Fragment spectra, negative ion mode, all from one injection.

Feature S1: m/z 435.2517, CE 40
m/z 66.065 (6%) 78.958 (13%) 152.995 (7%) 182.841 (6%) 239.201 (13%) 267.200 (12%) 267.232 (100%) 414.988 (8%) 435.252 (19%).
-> Probably LPA 18:1, C21H41O7P, as [M-H]-. RT 8.4 min.
Fragment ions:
  78.958 = O3P-
  152.995 = C3H6O5P-
  239.201 = C15H27O2-
  267.232 = C17H31O2-
  435.252 = precursor

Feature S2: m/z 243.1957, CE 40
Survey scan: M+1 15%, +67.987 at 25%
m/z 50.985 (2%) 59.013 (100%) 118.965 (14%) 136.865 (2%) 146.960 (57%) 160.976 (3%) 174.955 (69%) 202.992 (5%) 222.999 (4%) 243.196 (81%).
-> C14H27O3-; most likely C14H28O3 as [M-H]-. No structure assigned. RT 8.2 min.

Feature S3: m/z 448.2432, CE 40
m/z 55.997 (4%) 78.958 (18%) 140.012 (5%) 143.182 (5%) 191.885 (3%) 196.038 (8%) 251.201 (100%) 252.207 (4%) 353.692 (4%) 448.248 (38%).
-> A weak lead: LPE 16:2, C21H40NO7P, [M-H]-. RT 8.3 min.
Fragment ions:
  78.958 = O3P-
  140.012 = C2H7NO4P-
  196.038 = C5H11NO5P-
  251.201 = C16H27O2-
  448.248 = precursor

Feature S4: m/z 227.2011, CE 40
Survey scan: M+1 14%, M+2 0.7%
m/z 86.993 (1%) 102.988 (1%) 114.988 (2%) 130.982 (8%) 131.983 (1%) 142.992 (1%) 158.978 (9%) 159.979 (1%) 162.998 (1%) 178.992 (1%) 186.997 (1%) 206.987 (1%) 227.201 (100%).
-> Tentative composition C14H27O2-. This scan alone may not settle the call. RT 8.2 min.

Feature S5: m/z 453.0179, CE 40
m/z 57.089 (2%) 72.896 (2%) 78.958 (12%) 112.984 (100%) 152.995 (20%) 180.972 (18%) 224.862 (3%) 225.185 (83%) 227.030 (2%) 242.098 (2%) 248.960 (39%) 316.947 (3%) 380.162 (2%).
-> Likely inorganic or metal-containing ion. The spectrum may be mixed. RT 8.2 min.

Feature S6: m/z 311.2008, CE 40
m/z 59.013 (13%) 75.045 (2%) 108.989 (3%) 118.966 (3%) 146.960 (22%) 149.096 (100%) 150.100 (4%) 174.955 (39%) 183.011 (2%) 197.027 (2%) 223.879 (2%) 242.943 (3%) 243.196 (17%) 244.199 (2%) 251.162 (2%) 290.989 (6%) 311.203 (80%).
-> Tentative composition C21H27O2-. The spectrum may be mixed. RT 8.2 min.
Fragment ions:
  59.013 = C2H3O2-
  149.096 = C10H13O-
  311.203 = precursor
Ranked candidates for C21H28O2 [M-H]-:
  4-tert-butyl-2-[(5-tert-butyl-2-hydroxyphenyl)methyl]phenol, CC(C)(C)c1ccc(O)c(Cc2cc(C(C)(C)C)ccc2O)c1 0.16
  2-[(3,5-diethyl-2-hydroxyphenyl)methyl]-4,6-diethylphenol, CCc1cc(CC)c(O)c(Cc2cc(CC)cc(CC)c2O)c1 0.08
  2-tert-butyl-6-[(3-tert-butyl-2-hydroxyphenyl)methyl]phenol, CC(C)(C)c1cccc(Cc2cccc(C(C)(C)C)c2O)c1O 0.05
  Cc1cc(O)c(C(C)C)cc1Cc1cc(C(C)C)c(O)cc1C 0.04
  something else 0.67

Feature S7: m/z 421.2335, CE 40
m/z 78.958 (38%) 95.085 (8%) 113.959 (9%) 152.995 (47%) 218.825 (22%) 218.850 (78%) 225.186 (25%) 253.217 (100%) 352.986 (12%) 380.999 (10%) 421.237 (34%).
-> A weak lead: LPA 17:1, C20H39O7P, [M-H]-. RT 8.3 min.
Fragment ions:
  78.958 = O3P-
  95.085 = C7H11-
  152.995 = C3H6O5P-
  225.186 = C14H25O2-
  253.217 = C16H29O2-
  421.237 = precursor

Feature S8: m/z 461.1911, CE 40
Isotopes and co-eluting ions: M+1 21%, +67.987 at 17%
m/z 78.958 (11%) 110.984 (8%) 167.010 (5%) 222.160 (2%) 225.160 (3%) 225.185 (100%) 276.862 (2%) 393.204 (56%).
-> C19H35NaO9P-; most likely C18H35O7P as [M-H+HCOONa]-. No structure assigned. Another ion of the same compound would help confirm this. RT 8.3 min.
Fragment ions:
  78.958 = O3P-
  225.185 = C14H25O2-

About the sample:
Species: Edwardsiella tarda
Instrument: Agilent 6470A
Run details: strain: ATCC 15947; medium: M9 minimal medium; time: 5 h; treatment: exogenous L-arginine; material: Bacterial cells; chromatography: Normal phase; Agilent ZORBAX Eclipse Plus C18 (100 x 2.1 mm, 3.5 µm)
Data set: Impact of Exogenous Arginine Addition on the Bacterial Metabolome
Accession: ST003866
